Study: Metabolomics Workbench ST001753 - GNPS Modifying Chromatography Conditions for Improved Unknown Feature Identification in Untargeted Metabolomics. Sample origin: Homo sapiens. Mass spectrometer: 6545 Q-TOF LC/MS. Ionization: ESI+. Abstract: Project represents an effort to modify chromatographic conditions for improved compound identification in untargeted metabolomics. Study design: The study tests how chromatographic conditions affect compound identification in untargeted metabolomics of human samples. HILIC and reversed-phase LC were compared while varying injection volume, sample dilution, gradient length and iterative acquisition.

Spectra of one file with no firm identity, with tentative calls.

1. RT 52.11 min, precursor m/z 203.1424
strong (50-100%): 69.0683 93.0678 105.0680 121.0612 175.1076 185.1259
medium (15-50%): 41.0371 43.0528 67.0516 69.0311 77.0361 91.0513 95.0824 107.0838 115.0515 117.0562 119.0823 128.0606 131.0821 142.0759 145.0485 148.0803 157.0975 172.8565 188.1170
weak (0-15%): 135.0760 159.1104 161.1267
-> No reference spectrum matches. No confident formula.

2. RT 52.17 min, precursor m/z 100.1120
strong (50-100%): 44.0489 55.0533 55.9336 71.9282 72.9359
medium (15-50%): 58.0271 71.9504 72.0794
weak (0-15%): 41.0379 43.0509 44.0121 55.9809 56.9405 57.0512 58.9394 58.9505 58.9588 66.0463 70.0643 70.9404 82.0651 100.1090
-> Best ion formula, uncertain: C6H14N+. The call may need more than this one scan. Much of the strong signal is not assigned to this ion.

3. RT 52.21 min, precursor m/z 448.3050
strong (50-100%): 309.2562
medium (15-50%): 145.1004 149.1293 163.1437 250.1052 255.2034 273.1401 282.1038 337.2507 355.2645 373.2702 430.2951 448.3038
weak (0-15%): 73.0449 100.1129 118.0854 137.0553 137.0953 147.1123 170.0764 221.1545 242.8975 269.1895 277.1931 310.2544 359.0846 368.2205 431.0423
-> Best ion formula, uncertain: C26H42NO5+.

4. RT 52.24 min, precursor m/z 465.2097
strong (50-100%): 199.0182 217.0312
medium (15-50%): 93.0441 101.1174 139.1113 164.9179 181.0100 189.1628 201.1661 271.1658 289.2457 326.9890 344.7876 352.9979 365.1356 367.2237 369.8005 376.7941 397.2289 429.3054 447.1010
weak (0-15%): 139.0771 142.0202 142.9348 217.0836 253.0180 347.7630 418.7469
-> Ion C22H34NaO9+, likely [M+Na]+ of C22H34O9; structure open.

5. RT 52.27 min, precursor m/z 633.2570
strong (50-100%): 299.1377 [C17H19N2O3+] 633.2518 [C33H37N4O9+ precursor]
medium (15-50%): 217.0268 253.1308 [C13H19NO4+•] 300.1396 528.0550 615.2472
weak (0-15%): 46.0645 [C2H8N+] 60.0435 [C2H6NO+] 64.9768 101.0692 181.0856 [C10H13O3+] 197.1596 259.1164 [C12H19O6+] 270.9737 280.1135 [C9H18N3O7+] 286.1436 [C17H20NO3+] 301.1226 [C21H17O2+] 301.1398 309.1269 [C23H17O+] 348.2505 429.1646 [C22H25N2O7+] 458.1646 493.1722 540.2576 573.9592 592.2670 615.1674
-> Best ion formula, uncertain: C33H37N4O9+. The call may need more than this one scan. Estimated probability 0.64.

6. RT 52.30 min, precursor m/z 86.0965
strong (50-100%): 41.0389 [C3H5+ loss of C2H7N] 44.0132 44.0498 [C2H6N+ loss of C3H6] 56.0504 [C3H6N+ loss of C2H6]
medium (15-50%): 40.9702 42.0463 57.0563 57.9422 58.0664 69.0323 86.0947
weak (0-15%): 43.0534 [C3H7+ loss of C2H5N] 56.9342 56.9420 56.9525 69.0554
-> Best ion formula, uncertain: C5H12N+. The call may need more than this one scan. Estimated probability 0.84.

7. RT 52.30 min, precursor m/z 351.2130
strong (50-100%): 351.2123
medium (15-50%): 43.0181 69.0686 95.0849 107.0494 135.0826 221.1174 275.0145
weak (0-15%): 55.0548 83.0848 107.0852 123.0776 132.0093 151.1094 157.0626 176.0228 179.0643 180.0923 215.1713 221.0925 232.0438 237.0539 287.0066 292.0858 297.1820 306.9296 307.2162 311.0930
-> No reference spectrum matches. No confident formula. Mass differences fit 3 H2O to 297.1820. Low-mass fragments fit 107.0852 C8H11+, 107.0494 C7H7O+, 95.0849 C7H11+, 43.0181 C2H3O+.

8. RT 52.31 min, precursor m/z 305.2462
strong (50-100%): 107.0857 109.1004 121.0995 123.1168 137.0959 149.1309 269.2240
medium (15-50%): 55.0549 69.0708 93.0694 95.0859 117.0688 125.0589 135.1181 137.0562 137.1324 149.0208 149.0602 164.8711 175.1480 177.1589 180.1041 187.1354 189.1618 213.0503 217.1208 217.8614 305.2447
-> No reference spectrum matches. No confident formula. Mass differences fit 2 H2O to 269.2240. Low-mass fragments fit 137.1324 C10H17+, 137.0959 C9H13O+, 123.1168 C9H15+, 107.0857 C8H11+, 93.0694 C7H9+.

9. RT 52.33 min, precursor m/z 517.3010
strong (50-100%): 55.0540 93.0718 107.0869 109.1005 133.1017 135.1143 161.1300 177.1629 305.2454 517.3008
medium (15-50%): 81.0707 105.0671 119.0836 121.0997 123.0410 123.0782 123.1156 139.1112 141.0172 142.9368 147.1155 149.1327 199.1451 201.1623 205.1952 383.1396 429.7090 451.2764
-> Best ion formula, uncertain: C26H45O10+. Much of the strong signal is not assigned to this ion.

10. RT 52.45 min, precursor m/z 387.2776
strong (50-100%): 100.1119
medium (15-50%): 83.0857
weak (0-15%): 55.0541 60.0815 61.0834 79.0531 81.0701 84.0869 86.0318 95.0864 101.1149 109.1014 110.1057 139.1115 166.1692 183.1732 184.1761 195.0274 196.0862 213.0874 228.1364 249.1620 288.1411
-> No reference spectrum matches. No confident formula. Low-mass fragments fit 109.1014 C8H13+, 100.1119 C6H14N+, 83.0857 C6H11+, 55.0541 C4H7+.

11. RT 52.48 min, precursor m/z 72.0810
strong (50-100%): 44.0500 [C2H6N+ loss of C2H4] 55.0548 [C4H7+ loss of NH3] 57.0578 72.0804 [C4H10N+ precursor]
medium (15-50%): 43.0421 55.9339 56.0495 [C3H6N+ loss of CH4]
weak (0-15%): 42.0345 [C2H4N+ loss of C2H6] 55.9550 56.4421 70.0655
-> Best ion formula, uncertain: C4H10N+. Estimated probability 0.64.

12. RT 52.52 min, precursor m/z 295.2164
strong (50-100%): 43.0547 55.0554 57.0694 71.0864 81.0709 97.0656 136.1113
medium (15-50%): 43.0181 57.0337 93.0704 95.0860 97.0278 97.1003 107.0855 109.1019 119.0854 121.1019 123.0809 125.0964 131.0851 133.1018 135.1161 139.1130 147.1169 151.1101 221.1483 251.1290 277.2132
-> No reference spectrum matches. No confident formula. Low-mass fragments fit 147.1169 C11H15+, 131.0851 C10H11+, 119.0854 C9H11+, 107.0855 C8H11+, 57.0694 C4H9+, 57.0337 C3H5O+, 43.0181 C2H3O+.

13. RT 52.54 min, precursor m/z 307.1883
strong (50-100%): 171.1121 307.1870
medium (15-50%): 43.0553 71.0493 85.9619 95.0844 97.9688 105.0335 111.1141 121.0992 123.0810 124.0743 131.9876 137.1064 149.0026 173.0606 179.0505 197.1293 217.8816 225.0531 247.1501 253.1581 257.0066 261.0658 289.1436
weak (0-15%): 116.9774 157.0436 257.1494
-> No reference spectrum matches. No confident formula. Low-mass fragments fit 171.1121 C8H15N2O2+, 71.0493 C4H7O+.

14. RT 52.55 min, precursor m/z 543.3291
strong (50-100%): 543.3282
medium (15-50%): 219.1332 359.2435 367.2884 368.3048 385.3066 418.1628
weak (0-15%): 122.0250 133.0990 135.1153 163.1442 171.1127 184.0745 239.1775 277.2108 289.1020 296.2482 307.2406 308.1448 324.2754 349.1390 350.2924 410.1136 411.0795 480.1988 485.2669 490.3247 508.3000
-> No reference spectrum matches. No confident formula. Low-mass fragments fit 171.1127 C8H15N2O2+, 163.1442 C7H19N2O2+.

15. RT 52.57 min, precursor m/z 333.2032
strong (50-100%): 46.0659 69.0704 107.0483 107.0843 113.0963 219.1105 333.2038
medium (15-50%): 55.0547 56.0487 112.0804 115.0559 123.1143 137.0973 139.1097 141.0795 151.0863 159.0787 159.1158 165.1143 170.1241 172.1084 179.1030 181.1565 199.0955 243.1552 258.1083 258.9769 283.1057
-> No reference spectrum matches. No confident formula. Low-mass fragments fit 113.0963 C7H13O+.

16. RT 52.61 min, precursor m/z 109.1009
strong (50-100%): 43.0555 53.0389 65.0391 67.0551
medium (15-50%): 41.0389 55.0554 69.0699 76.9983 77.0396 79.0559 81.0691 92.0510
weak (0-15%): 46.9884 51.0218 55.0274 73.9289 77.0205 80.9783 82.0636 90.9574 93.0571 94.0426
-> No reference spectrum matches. No confident formula. Mass differences fit C2H4 to 81.0691, C4H8 to 53.0389, C5H8 to 41.0389. Low-mass fragments fit 69.0699 C5H9+, 53.0389 C4H5+, 41.0389 C3H5+.

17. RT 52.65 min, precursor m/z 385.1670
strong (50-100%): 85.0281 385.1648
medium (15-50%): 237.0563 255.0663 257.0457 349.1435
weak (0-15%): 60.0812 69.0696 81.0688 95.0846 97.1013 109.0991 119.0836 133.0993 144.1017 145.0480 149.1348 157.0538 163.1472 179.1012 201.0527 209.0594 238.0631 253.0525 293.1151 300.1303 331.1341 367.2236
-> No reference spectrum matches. No confident formula. Mass differences fit 3 H2O to 331.1341. Low-mass fragments fit 144.1017 C7H14NO2+, 97.1013 C7H13+, 85.0281 C4H5O2+, 69.0696 C5H9+, 60.0812 C3H10N+.

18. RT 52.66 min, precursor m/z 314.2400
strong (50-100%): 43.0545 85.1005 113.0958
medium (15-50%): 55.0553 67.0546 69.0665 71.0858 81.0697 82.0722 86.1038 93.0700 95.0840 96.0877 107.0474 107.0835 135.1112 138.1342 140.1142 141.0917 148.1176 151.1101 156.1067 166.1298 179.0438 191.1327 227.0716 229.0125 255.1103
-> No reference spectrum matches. No confident formula. Low-mass fragments fit 113.0958 C7H13O+, 93.0700 C7H9+, 81.0697 C6H9+, 71.0858 C5H11+, 43.0545 C3H7+.

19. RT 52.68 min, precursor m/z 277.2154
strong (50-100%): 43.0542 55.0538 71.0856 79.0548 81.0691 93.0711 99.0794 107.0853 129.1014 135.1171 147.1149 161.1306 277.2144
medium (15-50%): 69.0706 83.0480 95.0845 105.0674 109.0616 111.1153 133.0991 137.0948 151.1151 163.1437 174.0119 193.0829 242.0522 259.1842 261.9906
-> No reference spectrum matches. No confident formula. Low-mass fragments fit 135.1171 C10H15+, 107.0853 C8H11+, 71.0856 C5H11+, 55.0538 C4H7+, 43.0542 C3H7+.
